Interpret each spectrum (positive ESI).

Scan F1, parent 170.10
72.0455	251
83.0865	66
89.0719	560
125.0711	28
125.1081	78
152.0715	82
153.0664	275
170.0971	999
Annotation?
Low-mass fragments fit 83.0865 C6H11+. Elutes at 672 s.

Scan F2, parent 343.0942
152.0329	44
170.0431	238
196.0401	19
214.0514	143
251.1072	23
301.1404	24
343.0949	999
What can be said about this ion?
Unassigned. Elutes at 673 s.

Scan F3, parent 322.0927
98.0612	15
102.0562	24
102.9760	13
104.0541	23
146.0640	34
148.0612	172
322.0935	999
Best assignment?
Low-mass fragments fit 148.0612 C5H10NO4+, 98.0612 C5H8NO+. Elutes at 674 s.

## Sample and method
Sample origin: Rhodospirillales_bacterium
Mass spectrometer: Q Exactive
Preparation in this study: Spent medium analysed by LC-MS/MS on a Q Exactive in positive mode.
This injection: strain: URHD0017; material: spent medium; treatment: bacterial isolate incubation in plant exudates; method: Q Exactive, positive mode, LC-MS/MS
Study: Avena isolates exudates uptake
Repository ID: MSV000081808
